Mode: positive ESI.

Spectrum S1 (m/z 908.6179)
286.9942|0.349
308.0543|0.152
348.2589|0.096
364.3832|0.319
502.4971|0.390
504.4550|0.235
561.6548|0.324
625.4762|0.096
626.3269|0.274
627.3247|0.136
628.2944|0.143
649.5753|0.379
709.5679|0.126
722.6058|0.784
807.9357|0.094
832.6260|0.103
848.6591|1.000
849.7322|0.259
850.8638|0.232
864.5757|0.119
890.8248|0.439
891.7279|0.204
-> Best ion formula, uncertain: C47H91NO13P+. A better scan would help confirm this. Elutes at 53.6 min.

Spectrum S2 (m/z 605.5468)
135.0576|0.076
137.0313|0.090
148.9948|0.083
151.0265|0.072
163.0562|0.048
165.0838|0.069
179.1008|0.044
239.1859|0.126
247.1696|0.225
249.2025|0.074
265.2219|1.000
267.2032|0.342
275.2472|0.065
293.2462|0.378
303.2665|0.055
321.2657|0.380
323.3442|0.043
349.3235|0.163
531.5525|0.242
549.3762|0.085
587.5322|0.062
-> Best ion formula, uncertain: C39H73O4+. Elutes at 52.6 min.

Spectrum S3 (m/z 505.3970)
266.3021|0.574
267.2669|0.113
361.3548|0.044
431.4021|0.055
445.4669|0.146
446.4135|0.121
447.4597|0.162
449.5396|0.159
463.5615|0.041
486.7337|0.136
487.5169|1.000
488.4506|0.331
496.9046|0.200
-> Best ion formula, uncertain: C30H53N2O4+. A better scan would help confirm this. Elutes at 53.7 min.

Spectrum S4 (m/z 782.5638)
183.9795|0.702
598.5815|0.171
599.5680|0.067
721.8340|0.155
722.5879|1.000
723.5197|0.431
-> Best ion formula, uncertain: C44H81NO8P+. Elutes at 52.5 min.

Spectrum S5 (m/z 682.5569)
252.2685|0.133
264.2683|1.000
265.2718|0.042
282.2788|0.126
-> Probably HexCer 34:1;O2, C40H77NO8, as [M+H-H2O]+. (p = 0.81). Elutes at 52.4 min.
Annotated peaks: 282.2788 C18H36NO+; 264.2683 C18H34N+; 252.2685 C17H34N+

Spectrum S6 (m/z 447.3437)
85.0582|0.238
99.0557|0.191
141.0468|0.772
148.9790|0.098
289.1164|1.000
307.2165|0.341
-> Best ion formula, uncertain: C28H47O4+. A better scan would help confirm this. Much of the strong signal is not assigned to this ion. Elutes at 52.8 min.

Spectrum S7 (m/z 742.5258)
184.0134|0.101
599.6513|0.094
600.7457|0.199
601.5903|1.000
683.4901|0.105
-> Best ion formula, uncertain: C41H75NO8P+. The selected precursor is its M+2 isotope peak. Elutes at 53.7 min.

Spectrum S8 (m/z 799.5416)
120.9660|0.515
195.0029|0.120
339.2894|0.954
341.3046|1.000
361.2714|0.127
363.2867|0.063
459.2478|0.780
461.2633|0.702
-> Best ion formula, uncertain: C42H81NaO10P+. Elutes at 51.6 min.
Annotated peaks: 461.2633 C21H43NaO7P+; 459.2478 C21H41NaO7P+; 363.2867 C21H40NaO3+; 361.2714 C21H38NaO3+; 341.3046 C21H41O3+; 339.2894 C21H39O3+; 195.0029 C3H9NaO6P+

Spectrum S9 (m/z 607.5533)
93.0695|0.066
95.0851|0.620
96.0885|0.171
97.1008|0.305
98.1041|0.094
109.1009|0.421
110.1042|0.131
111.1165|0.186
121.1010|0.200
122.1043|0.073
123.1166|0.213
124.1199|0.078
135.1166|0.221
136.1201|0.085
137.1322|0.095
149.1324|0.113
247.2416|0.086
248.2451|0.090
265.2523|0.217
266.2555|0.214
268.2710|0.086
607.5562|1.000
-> Small ions: 149.1324 C11H17+, 137.1322 C10H17+, 135.1166 C10H15+, 123.1166 C9H15+, 121.1010 C9H13+, 111.1165 C8H15+, 109.1009 C8H13+, 97.1008 C7H13+, 95.0851 C7H11+, 93.0695 C7H9+. Ranked ion formulas (unconfirmed): C41H71N2O+, score 0.34. Elutes at 52.9 min.

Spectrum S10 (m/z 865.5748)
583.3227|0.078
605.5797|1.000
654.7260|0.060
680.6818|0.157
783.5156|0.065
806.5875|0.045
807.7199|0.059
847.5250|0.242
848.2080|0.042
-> Probably PI 36:1, C45H85O13P, as [M+H]+. This ion alone may not settle the call. (p = 0.75). Elutes at 53.0 min.
Annotated peaks: 783.5156 C43H76O10P+ loss of C2H10O3; 583.3227 C27H52O11P+

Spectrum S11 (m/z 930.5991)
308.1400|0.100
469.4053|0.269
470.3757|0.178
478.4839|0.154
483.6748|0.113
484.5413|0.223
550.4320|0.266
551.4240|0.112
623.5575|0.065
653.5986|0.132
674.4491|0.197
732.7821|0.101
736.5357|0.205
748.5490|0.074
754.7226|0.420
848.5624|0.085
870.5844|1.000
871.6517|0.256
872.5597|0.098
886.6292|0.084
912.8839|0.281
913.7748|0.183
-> Best ion formula, uncertain: C49H89NO13P+. A better scan would help confirm this. (p = 0.78). Elutes at 52.1 min.
Annotated peaks: 872.5597 C46H83NO12P+ loss of C3H6O; 870.5844 C47H85NO11P+ loss of C2H4O2; 848.5624 C44H83NO12P+ loss of C5H6O; 736.5357 C42H74NO9+; 623.5575 C39H75O5+; 551.4240 C33H60O4P+; 550.4320 C29H60NO8+; 469.4053 C32H53O2+; 308.1400 C16H23NO3P+

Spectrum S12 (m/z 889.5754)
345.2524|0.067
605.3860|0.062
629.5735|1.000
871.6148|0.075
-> C47H86O13P+; most likely C47H85O13P as [M+H]+. No structure assigned. A better scan would help confirm this. (p = 0.71). Elutes at 51.6 min.
Annotated peaks: 629.5735 C38H77O6+

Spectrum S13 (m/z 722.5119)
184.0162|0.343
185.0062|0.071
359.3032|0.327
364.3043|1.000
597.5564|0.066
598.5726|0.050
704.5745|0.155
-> Best ion formula, uncertain: C41H73NO7P+. A better scan would help confirm this. Elutes at 53.2 min.

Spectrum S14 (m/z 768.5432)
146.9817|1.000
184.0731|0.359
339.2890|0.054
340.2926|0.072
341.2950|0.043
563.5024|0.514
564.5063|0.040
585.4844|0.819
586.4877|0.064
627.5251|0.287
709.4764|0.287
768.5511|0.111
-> Best ion formula, uncertain: C41H80NNaO8P+. (p = 0.74). Elutes at 53.9 min.
Annotated peaks: 768.5511 C41H80NNaO8P+ (precursor); 709.4764 C38H71NaO8P+ loss of C3H9N; 339.2890 C21H39O3+; 146.9817 C2H5NaO4P+

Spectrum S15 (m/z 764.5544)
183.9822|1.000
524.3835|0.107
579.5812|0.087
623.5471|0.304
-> Best ion formula, uncertain: C44H79NO7P+. Much of the strong signal is not assigned to this ion. Elutes at 52.4 min.

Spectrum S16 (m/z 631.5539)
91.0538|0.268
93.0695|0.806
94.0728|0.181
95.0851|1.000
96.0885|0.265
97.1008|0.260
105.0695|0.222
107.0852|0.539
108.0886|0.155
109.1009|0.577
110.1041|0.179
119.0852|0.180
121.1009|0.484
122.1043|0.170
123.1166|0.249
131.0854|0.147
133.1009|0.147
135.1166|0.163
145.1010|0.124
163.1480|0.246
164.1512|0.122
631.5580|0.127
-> Small ions: 163.1480 C12H19+, 145.1010 C11H13+, 135.1166 C10H15+, 133.1009 C10H13+, 131.0854 C10H11+, 123.1166 C9H15+, 121.1009 C9H13+, 119.0852 C9H11+, 109.1009 C8H13+, 107.0852 C8H11+, 105.0695 C8H9+, 97.1008 C7H13+, 95.0851 C7H11+, 93.0695 C7H9+, 91.0538 C7H7+. Ranked ion formulas (unconfirmed): C43H71N2O+, score 0.14. Elutes at 51.7 min.

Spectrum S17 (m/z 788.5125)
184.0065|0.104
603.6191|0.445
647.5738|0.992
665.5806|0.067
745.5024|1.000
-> Best ion formula, uncertain: C43H76NNaO8P+. A better scan would help confirm this. Much of the strong signal is not assigned to this ion. Elutes at 54.1 min.

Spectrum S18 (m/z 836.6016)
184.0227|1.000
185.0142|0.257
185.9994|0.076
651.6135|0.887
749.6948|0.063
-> Best ion formula, uncertain: C48H85NO8P+. The selected precursor is its M+2 isotope peak. (p = 0.55). Elutes at 53.7 min.

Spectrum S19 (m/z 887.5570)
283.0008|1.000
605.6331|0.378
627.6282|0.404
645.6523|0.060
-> A weak lead: PI 36:1, C45H85O13P, [M+Na]+. A better scan would help confirm this. (p = 0.69). Elutes at 53.1 min.
Annotated peaks: 627.6282 C40H83O4+

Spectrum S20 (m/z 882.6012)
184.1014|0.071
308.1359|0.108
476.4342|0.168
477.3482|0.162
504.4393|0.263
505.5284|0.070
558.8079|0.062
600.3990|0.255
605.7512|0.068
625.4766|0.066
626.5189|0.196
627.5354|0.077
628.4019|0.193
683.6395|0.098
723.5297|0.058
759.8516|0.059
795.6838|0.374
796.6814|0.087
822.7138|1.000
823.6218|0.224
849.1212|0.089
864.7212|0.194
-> Best ion formula, uncertain: C45H89NO13P+. This ion alone may not settle the call. Elutes at 52.7 min.

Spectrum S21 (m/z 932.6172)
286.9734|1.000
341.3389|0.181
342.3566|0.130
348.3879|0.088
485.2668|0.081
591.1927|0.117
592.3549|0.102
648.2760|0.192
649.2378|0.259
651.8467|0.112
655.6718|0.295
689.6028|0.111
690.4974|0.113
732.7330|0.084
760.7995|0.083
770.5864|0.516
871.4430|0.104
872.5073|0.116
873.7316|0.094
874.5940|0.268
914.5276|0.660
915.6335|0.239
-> Best ion formula, uncertain: C49H91NO13P+. (p = 0.64). Elutes at 52.8 min.
Annotated peaks: 874.5940 C47H87O12P+•; 690.4974 C41H71O6P+•; 655.6718 C46H87O+

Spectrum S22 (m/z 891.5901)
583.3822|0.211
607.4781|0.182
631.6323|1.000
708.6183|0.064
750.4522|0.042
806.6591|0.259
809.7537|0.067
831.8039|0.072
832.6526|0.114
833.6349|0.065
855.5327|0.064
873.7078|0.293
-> A weak lead: PI 38:2, C47H87O13P, [M+H]+. This ion alone may not settle the call. (p = 0.57). Elutes at 53.7 min.
Annotated peaks: 607.4781 C33H67O9+; 583.3822 C32H55O9+

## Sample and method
Species: Homo sapiens
Acquired on: LTQ Orbitrap Velos
Time: 12 hours
Material: Calu-3 2B4 cells
Method: lipidomics, positive mode
Treatment: mock infection
Dataset: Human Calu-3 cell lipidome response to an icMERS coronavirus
